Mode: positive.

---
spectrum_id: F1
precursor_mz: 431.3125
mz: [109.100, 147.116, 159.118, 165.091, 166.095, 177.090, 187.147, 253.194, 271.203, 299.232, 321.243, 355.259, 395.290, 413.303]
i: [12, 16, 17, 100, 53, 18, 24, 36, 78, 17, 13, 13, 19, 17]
Ion formula C27H43O4+; adduct and structure open. A better scan would help confirm this. Retention 578 s.

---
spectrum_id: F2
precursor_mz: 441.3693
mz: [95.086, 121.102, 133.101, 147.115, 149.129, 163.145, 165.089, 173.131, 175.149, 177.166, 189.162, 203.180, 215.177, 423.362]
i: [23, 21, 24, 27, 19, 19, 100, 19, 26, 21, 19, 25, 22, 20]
Ion formula C30H49O2+; adduct and structure open. Retention 578 s.

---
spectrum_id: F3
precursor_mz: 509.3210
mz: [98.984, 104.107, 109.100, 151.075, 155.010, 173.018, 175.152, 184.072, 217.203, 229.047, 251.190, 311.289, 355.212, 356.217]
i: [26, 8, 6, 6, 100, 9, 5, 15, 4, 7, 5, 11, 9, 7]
label: ["H4O4P+", null, null, "C9H11O2+", "C3H8O5P+", null, null, "C9H12O4+•", null, "C6H14O7P+", null, null, null, null]
Tentatively the lipid LPG O-19:2 (C25H49O8P, [M+H]+). A better scan would help confirm this. Retention 578 s.

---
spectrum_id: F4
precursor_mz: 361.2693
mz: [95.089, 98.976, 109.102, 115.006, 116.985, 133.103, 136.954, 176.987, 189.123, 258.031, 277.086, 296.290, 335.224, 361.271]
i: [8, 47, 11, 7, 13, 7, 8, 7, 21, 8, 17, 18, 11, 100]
Ion formula C21H38NaO3+; adduct and structure open. This ion alone may not settle the call. Some main peaks are unassigned, so the spectrum may be mixed. Retention 579 s.

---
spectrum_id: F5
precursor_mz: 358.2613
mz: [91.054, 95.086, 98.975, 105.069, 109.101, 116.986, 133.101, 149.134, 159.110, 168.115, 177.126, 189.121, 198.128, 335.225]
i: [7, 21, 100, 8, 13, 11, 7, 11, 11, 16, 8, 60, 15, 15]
Small ions: 133.101 C10H13+, 109.101 C8H13+, 95.086 C7H11+, 91.054 C7H7+. No formula scored well. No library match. Retention 580 s.

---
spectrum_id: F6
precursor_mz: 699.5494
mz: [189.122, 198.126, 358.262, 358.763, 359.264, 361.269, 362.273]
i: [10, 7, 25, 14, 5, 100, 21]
label: [null, null, null, null, null, "C21H38NaO3+", null]
Best ion formula, uncertain: C42H76NaO6+. Retention 581 s.

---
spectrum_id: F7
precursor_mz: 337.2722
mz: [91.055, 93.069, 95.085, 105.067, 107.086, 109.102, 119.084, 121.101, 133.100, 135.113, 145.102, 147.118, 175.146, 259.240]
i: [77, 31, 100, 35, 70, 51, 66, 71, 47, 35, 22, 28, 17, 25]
label: ["C7H7+", null, "C7H11+", null, "C8H11+", "C8H13+", null, "C9H13+", "C10H13+", null, null, null, null, null]
[M+H]+ of C21H36O3; best candidate, uncertain: Pregnanetriol, CC(O)C1(O)CCC2C3CCC4CC(O)CCC4(C)C3CCC21C. Retention 582 s.
Structure candidates for C21H36O3 [M+H]+, most likely first: Pregnanetriol, CC(O)C1(O)CCC2C3CCC4CC(O)CCC4(C)C3CCC21C 0.58 | COC1(OC)CCC2(C)C(CCC3C2CCC2(C)CCCC32O)C1 0.05 | COCC12CCC(C)(O)CC1CCC1C3CCC(O)C3(C)CCC12 0.05 | COCC12CCC(O)CC1CCC1C3CCC(OC)C3(C)CCC12 0.05 | not listed 0.27

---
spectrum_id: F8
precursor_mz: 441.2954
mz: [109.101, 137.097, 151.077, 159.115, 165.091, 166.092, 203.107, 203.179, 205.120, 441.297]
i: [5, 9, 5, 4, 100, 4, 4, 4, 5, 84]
label: ["C8H13+", null, null, null, "C10H13O2+", null, "C13H15O2+", "C15H23+", "C11H18NaO2+", "C26H42NaO4+ precursor"]
Best ion formula, uncertain: C26H42NaO4+. A better scan would help confirm this. Retention 583 s.
Structure candidates for C26H42O4 [M+Na]+, most likely first: 11'-Carboxy-alpha-chromanol, Cc1c(C)c2c(c(C)c1O)CCC(C)(CCCC(C)CCCC(C)CCC(=O)O)O2 0.29 | not listed 0.71

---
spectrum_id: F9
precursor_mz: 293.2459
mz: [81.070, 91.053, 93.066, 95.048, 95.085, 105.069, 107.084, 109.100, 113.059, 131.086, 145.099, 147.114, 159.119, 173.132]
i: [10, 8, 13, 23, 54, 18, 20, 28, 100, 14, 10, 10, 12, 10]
Tentative formulas, best first: C19H33O2+ (40% of fragment height). The first would be C19H32O2 as [M+H]+. Under C19H33O2+: fragments: 131.086 C10H11+, 113.059 C6H9O2+, 105.069 C8H9+, 95.085 C7H11+, 81.070 C6H9+. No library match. Retention 584 s.

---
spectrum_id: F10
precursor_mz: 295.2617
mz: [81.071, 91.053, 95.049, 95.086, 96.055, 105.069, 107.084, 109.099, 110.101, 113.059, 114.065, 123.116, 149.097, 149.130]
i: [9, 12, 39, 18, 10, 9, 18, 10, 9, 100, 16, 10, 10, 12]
label: [null, null, "C6H7O+", "C7H11+", null, "C8H9+", null, null, null, "C6H9O2+", null, "C9H15+", null, null]
Likely formula C19H34O2 ([M+H]+, ion C19H35O2+). A better scan would help confirm this. Retention 586 s.
Structure candidates for C19H34O2 [M+H]+, most likely first: butan-2-yl (2E,4E)-3,7,11-trimethyldodeca-2,4-dienoate, CCC(C)OC(=O)C=C(C)C=CCC(C)CCCC(C)C 0.13 | tridecyl (2E,4E)-hexa-2,4-dienoate, CC=CC=CC(=O)OCCCCCCCCCCCCC 0.07 | 2-methylpropyl (2E,4E)-3,7,11-trimethyldodeca-2,4-dienoate, CC(C=CCC(C)CCCC(C)C)=CC(=O)OCC(C)C 0.06 | tridecan-7-yl hexa-2,4-dienoate, CC=CC=CC(=O)OC(CCCCCC)CCCCCC 0.05 | not listed 0.69

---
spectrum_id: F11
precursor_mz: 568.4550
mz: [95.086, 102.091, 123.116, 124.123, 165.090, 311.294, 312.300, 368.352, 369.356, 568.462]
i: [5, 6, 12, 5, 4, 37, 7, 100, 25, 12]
label: [null, "C5H12NO+", "C9H15+", null, "C10H13O2+", "C20H39O2+", null, "C23H46NO2+", null, "C33H62NO6+ precursor"]
Likely formula C33H61NO6 ([M+H]+, ion C33H62NO6+). Retention 586 s.
Structure candidates for C33H61NO6 [M+H]+, most likely first: CCCCCCCCCCCCCCCCCC(=O)OCCN1C(C)(C)CC(OC(=O)CCC(=O)O)CC1(C)C (in silico) 0.21 | not listed 0.79

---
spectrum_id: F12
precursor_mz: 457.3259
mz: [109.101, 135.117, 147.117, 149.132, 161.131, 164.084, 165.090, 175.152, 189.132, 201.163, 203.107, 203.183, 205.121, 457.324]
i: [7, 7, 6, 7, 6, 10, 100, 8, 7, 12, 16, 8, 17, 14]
Small ions: 149.132 C11H17+, 147.117 C11H15+, 135.117 C10H15+, 109.101 C8H13+. Tentative formulas, best first: C24H45N2O6+ (68% of fragment height). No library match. Retention 588 s.

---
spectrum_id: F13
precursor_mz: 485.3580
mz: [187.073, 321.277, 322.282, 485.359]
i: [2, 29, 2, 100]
label: ["C10H12NaO2+", null, null, "C29H50NaO4+ precursor"]
Likely formula C29H50O4 ([M+Na]+, ion C29H50NaO4+). This ion alone may not settle the call. Retention 592 s.

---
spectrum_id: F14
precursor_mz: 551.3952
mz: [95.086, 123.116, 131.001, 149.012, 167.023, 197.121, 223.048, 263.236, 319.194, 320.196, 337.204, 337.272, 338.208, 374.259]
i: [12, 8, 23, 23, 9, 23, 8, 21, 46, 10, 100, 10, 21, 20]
Small ions: 123.116 C9H15+, 95.086 C7H11+. No formula scored well. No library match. Retention 593 s.

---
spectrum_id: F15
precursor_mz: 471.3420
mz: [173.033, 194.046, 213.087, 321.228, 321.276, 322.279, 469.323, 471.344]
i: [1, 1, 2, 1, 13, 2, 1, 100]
Best ion formula, uncertain: C30H47O4+. A better scan would help confirm this. Retention 596 s.

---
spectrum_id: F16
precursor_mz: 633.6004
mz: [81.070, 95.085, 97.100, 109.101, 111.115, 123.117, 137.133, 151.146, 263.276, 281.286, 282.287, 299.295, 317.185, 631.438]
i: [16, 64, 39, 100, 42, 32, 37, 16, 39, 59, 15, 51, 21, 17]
label: ["C6H9+", "C7H11+", null, "C8H13+", null, "C9H15+", "C10H17+", null, null, null, null, "C19H39O2+", null, null]
Best ion formula, uncertain: C38H81O6+. This ion alone may not settle the call. Retention 598 s.

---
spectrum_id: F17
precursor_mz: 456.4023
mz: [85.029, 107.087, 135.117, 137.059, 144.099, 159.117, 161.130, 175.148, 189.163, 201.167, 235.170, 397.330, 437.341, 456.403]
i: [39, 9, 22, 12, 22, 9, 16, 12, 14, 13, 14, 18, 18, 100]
Best ion formula, uncertain: C27H54NO4+. Retention 599 s.

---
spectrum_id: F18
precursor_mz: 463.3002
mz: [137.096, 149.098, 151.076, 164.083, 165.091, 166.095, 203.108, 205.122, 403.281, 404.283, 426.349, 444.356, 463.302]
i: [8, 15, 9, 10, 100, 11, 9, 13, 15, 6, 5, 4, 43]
Mass differences fit C2H4O2 to 403.281. Small ions: 137.096 C9H13O+. No formula scored well. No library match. Retention 600 s.

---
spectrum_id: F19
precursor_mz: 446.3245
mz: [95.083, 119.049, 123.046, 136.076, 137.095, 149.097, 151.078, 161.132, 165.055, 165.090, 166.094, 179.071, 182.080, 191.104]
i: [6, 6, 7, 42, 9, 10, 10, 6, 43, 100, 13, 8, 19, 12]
label: [null, "C8H7O+", null, "C8H10NO+", "C9H13O+", null, null, "C12H17+", null, "C10H13O2+", null, null, null, null]
Ion formula C27H44NO4+; adduct and structure open. Class: Carboxylic acids and derivatives. A better scan would help confirm this. Retention 605 s.

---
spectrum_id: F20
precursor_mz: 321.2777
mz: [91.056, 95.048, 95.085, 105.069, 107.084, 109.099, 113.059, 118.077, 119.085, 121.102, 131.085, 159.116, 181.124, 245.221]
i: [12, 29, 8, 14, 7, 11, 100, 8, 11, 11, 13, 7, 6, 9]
label: [null, "C6H7O+", "C7H11+", "C8H9+", null, null, "C6H9O2+", null, "C9H11+", "C9H13+", "C10H11+", "C12H15+", null, null]
Likely formula C21H36O2 ([M+H]+, ion C21H37O2+). Retention 610 s.

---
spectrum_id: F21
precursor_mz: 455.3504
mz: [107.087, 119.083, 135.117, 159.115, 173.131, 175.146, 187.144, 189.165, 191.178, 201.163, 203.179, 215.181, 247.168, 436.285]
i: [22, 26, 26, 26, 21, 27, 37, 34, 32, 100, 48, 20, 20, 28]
Likely formula C30H46O3 ([M+H]+, ion C30H47O3+). Retention 611 s.

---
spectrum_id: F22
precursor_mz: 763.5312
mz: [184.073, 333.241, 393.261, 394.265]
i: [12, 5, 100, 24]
label: ["C9H12O4+•", null, "C21H38NaO5+", null]
Best ion formula, uncertain: C42H76NaO10+. Retention 616 s.

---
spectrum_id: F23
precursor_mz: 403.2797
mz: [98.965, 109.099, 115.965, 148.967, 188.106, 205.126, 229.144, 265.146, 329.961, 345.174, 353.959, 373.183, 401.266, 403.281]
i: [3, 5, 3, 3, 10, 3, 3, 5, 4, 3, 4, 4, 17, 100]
Ion formula C23H40NaO4+; adduct and structure open. This ion alone may not settle the call. Retention 620 s.

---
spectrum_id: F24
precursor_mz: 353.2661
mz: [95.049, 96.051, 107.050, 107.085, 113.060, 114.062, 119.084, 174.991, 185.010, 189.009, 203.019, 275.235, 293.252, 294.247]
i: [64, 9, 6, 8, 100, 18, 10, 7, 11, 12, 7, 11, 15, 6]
label: ["C6H7O+", null, "C7H7O+", "C8H11+", "C6H9O2+", null, null, null, null, null, null, null, null, null]
Ion formula C21H37O4+; adduct and structure open. A better scan would help confirm this. Retention 620 s.

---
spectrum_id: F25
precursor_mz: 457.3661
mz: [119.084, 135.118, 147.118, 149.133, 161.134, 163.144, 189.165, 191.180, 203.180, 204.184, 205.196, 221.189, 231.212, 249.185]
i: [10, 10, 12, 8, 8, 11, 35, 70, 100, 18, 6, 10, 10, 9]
label: ["C9H11+", "C10H15+", null, "C11H17+", null, null, null, "C14H23+", "C15H23+", null, null, "C15H25O+", null, "C16H25O2+"]
Tentatively Oleanolic acid, CC1(C)CCC2(C(=O)O)CCC3(C)C(=CCC4C5(C)CCC(O)C(C)(C)C5CCC43C)C2C1 or a related isomer (C30H48O3, [M+H]+). Class: Prenol lipids. Retention 624 s.
Structure candidates for C30H48O3 [M+H]+, most likely first: Oleanolic acid, CC1(C)CCC2(C(=O)O)CCC3(C)C(=CCC4C5(C)CCC(O)C(C)(C)C5CCC43C)C2C1 0.10 | Ursolic acid, CC1CCC2(C(=O)O)CCC3(C)C(=CCC4C5(C)CCC(O)C(C)(C)C5CCC43C)C2C1C 0.10 | Katonic acid, CC1(C(=O)O)CCC2(C)CCC3(C)C(=CCC4C5(C)CCC(O)C(C)(C)C5CCC43C)C2C1 0.07 | Ursolic acid (Malol), CC1CC(C(=O)O)C2CCC3(C)C(=CCC4C5(C)CCC(O)C(C)(C)C5CCC43C)C2C1C 0.05 | Oleanolic Acid (Caryophyllin), CC1(C)CC(C(=O)O)C2CCC3(C)C(=CCC4C5(C)CCC(O)C(C)(C)C5CCC43C)C2C1 0.05 | not listed 0.63

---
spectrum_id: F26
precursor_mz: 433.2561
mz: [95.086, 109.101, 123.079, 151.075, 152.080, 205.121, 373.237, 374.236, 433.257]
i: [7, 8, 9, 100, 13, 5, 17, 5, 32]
label: ["C7H11+", "C8H13+", null, "C9H11O2+", null, null, "C23H33O4+", null, "C25H37O6+ precursor"]
Best ion formula, uncertain: C25H37O6+. A better scan would help confirm this. Retention 627 s.

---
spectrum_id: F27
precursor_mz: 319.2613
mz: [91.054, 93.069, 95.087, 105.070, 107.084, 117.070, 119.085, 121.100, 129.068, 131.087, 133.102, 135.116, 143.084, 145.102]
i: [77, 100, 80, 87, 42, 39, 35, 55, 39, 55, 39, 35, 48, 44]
Ion formula C21H35O2+; adduct and structure open. A better scan would help confirm this. Retention 631 s.

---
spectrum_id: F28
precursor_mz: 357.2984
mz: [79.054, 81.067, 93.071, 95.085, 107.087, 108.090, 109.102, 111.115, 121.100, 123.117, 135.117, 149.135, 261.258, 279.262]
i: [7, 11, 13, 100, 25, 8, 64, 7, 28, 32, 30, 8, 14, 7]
label: ["C6H7+", null, null, "C7H11+", null, null, "C8H13+", null, null, "C9H15+", "C10H15+", null, "C19H33+", null]
Likely formula C21H40O4 ([M+H]+, ion C21H41O4+). Class: Glycerolipids. A better scan would help confirm this. Retention 631 s.

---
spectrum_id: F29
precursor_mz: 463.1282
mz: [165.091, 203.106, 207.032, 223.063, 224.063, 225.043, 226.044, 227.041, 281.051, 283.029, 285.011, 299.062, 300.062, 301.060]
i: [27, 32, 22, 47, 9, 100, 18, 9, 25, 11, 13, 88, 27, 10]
No formula scored well. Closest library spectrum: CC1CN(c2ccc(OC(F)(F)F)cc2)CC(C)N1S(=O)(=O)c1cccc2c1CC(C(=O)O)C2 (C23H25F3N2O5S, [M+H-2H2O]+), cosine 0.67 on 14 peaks; too weak to name it. Retention 632 s.

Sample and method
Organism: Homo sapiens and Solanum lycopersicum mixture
MS platform: maXis
Serum percent: 0
Extract: 70/30 methanol/water, SPE Oasis HLB
Material: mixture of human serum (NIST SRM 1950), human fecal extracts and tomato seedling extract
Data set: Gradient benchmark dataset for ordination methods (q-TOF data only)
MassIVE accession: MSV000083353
